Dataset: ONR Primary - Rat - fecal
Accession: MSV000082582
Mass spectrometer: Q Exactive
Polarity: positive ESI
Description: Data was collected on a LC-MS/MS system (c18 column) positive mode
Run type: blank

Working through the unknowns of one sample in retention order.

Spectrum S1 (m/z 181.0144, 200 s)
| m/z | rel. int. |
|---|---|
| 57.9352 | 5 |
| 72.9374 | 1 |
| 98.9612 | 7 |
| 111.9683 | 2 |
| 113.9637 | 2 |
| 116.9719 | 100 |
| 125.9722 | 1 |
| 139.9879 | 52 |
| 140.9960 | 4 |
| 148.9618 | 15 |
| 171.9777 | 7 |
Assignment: Likely inorganic or metal-containing ion. Confidence 0.80.

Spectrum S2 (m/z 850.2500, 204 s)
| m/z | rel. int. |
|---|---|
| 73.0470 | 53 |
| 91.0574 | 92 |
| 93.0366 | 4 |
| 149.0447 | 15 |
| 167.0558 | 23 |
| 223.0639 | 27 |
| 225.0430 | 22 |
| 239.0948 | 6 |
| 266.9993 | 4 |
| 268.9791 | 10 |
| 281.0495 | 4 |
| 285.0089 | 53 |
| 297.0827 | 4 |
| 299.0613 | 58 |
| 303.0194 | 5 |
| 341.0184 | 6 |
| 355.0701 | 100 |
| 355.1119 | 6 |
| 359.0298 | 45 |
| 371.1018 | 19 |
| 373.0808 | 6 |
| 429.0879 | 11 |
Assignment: Likely siloxane background ion. Confidence 0.95.

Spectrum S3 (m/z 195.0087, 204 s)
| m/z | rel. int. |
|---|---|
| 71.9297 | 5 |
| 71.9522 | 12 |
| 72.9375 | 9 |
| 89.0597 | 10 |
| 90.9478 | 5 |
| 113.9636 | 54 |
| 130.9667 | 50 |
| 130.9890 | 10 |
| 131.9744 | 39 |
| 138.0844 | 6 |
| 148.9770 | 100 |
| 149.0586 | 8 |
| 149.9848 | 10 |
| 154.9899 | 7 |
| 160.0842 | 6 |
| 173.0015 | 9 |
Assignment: Likely inorganic or metal-containing ion. Confidence 0.80.

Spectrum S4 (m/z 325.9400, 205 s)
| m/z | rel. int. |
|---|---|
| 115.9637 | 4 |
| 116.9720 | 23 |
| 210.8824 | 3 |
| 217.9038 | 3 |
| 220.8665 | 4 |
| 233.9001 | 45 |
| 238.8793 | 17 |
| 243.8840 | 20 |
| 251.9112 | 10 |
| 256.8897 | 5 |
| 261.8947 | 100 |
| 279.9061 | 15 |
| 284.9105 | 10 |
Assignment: Likely inorganic or metal-containing ion. Confidence 0.80.

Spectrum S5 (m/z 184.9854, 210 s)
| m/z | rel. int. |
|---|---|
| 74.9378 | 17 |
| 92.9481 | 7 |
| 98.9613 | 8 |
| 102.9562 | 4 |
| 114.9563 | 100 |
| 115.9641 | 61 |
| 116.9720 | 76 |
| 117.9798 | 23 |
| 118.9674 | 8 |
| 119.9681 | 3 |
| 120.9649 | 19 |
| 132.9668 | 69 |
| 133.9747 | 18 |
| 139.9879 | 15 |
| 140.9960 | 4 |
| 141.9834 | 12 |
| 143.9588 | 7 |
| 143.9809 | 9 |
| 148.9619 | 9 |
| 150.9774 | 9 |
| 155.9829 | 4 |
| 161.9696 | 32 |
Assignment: Likely inorganic or metal-containing ion. Confidence 0.80.

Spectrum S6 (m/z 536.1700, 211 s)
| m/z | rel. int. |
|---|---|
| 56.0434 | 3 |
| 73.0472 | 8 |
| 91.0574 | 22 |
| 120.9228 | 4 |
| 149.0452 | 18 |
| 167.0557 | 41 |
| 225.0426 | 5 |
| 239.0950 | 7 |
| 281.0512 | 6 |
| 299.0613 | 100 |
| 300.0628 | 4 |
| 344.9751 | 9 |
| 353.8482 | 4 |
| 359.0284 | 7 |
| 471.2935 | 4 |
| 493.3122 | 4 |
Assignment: Likely siloxane background ion. Confidence 0.95.

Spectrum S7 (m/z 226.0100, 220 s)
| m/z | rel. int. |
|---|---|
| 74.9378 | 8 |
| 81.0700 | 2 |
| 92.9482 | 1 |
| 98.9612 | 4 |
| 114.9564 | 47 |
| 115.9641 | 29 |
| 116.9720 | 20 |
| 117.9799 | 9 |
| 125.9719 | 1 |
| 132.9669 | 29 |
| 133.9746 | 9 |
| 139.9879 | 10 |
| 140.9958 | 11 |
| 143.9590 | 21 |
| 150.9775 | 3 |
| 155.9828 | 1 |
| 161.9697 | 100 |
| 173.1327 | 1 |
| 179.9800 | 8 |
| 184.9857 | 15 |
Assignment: Likely inorganic or metal-containing ion. Confidence 0.80.

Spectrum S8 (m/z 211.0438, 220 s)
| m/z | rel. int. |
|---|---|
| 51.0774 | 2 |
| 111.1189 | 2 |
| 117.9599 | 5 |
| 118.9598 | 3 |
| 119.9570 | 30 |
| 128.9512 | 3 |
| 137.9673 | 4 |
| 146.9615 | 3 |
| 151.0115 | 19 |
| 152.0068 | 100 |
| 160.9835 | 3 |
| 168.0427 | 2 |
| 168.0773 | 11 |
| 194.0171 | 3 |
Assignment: Likely inorganic or metal-containing ion. This scan alone may not settle the call. Confidence 0.78.
